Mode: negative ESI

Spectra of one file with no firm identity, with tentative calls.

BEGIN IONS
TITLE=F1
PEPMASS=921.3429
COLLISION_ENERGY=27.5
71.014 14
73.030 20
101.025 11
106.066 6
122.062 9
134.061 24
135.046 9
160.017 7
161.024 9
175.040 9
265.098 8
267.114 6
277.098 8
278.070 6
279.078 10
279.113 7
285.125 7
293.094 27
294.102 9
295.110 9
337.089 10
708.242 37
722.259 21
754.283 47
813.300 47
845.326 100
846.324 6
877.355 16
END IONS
Mass differences fit CO2 to 877.355. Low-mass fragments fit 122.062 C7H8NO-, 106.066 C7H8N-, 101.025 C4H5O3-, 73.030 C3H5O2-, 71.014 C3H3O2-. Formula: undetermined. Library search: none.

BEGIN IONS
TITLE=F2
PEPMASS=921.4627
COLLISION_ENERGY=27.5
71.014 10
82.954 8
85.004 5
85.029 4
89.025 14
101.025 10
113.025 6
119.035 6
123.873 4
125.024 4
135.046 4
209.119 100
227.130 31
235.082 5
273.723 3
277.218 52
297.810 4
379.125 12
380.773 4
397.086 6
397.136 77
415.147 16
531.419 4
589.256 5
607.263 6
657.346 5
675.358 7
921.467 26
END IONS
Low-mass fragments fit 119.035 C4H7O4-, 113.025 C5H5O3-, 101.025 C4H5O3-, 89.025 C3H5O3-, 71.014 C3H3O2-. Formula: undetermined. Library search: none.

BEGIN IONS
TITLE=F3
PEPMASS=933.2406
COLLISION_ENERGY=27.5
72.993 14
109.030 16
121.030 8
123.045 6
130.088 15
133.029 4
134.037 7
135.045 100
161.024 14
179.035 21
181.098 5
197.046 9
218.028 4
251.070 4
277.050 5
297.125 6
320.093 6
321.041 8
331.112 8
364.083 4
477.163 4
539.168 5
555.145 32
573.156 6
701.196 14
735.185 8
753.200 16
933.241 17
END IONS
Low-mass fragments fit 130.088 C6H12NO2-, 123.045 C7H7O2-, 109.030 C6H5O2-, 72.993 C2HO3-. Formula: undetermined. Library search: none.

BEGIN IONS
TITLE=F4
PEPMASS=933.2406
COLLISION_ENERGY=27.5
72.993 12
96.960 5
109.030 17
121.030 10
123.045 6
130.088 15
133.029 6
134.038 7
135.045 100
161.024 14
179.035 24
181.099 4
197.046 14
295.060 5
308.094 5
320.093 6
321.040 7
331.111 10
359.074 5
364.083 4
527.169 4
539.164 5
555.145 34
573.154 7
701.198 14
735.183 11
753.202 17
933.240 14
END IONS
Low-mass fragments fit 130.088 C6H12NO2-, 123.045 C7H7O2-, 109.030 C6H5O2-, 72.993 C2HO3-. Formula: undetermined. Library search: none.

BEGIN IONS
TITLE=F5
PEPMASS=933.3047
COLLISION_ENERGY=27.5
71.014 3
72.993 10 C2HO3-
123.045 4
133.030 23 C8H5O2-
134.037 5
135.045 70 C8H7O2-
161.025 100 C9H5O3-
177.055 3
179.035 46 C9H7O4-
187.113 2
197.046 13 C9H9O5-
203.035 3
359.078 25 C18H15O8-
555.188 3
573.211 4
709.260 3
735.252 16 C35H43O17- loss of C9H10O5
753.244 16
933.304 12 C44H53O22- precursor
END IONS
Best ion formula, uncertain: C44H53O22-. (p = 0.51)

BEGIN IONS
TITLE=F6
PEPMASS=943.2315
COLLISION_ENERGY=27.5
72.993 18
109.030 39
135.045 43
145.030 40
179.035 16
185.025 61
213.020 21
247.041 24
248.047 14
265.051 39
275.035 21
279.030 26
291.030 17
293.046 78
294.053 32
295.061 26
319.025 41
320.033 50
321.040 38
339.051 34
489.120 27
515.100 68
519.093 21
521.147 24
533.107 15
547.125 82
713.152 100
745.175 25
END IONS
Low-mass fragments fit 109.030 C6H5O2-, 72.993 C2HO3-. Formula: undetermined. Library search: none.

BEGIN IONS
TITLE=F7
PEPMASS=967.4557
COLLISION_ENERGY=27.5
69.035 2
71.014 35 C3H3O2-
72.993 2
73.030 100 C3H5O2-
83.014 24 C4H3O2-
85.030 8 C4H5O2-
89.025 13 C3H5O3-
97.030 2
101.025 83 C4H5O3-
113.025 27 C5H5O3-
119.035 10 C4H7O4-
125.024 4
131.035 7 C5H7O4-
133.029 2
135.045 5 C8H7O2-
143.035 8 C6H7O4-
149.046 16 C5H9O5-
155.035 3
161.026 4
161.046 28 C6H9O5-
203.056 4
221.067 7 C8H13O7-
439.235 10 C23H35O8-
471.313 3
503.324 2
END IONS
Best ion formula, uncertain: C48H71O20-. (p = 0.76)

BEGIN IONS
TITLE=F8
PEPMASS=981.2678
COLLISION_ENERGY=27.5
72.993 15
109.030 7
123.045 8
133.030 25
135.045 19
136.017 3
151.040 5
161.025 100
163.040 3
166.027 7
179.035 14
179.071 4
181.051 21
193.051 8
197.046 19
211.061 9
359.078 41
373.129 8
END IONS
Low-mass fragments fit 123.045 C7H7O2-, 109.030 C6H5O2-, 72.993 C2HO3-. Formula: undetermined. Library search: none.

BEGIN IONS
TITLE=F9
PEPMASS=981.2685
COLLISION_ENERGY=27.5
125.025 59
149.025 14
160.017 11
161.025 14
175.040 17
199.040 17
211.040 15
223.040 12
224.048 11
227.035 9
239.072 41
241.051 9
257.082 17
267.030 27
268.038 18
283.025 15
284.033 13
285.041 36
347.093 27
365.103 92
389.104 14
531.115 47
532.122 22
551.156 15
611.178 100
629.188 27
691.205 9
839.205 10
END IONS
Low-mass fragments fit 125.025 C6H5O3-. Formula: undetermined. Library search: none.
